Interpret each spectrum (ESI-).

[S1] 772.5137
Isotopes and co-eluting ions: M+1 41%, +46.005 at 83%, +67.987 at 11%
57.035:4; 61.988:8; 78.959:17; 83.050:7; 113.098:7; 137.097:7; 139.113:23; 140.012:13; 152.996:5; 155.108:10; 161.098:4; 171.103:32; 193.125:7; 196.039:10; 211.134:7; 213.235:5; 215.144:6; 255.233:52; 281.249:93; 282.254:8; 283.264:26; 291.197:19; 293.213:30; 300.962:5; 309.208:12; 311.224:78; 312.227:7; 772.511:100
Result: Main product ions: 311.224 C18H31O4-, 281.249 C18H33O2-, 255.233 C16H31O2-, 171.103 C9H15O3-. Probably PE 36:3;O2, C41H76NO10P, as [M-H]-. (p = 0.90). RT 420 s. Collision energy 28.

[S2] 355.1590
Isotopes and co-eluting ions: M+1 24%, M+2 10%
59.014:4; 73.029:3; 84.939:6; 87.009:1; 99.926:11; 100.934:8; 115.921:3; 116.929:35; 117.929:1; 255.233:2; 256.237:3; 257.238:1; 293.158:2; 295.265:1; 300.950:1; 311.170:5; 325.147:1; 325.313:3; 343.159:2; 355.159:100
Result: Probably not a sample metabolite as such: iron adduct ion, FeC17H31O4-. (p = 0.54). RT 421 s. Collision energy 28.

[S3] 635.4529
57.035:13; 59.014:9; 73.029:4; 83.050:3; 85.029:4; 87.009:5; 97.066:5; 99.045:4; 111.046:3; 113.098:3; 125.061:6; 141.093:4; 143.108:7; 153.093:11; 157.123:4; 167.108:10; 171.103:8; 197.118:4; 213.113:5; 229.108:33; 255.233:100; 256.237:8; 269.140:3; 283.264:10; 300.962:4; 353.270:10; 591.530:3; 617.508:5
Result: Tentative composition C37H63O8-. (p = 0.82) The spectrum may be mixed. RT 422 s. Collision energy 28.

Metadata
Organism or sample type: Mus musculus
Mass spectrometer: Thermo Q Exactive HF hybrid Orbitrap
Medium: standard chow diet
Material: liver
Data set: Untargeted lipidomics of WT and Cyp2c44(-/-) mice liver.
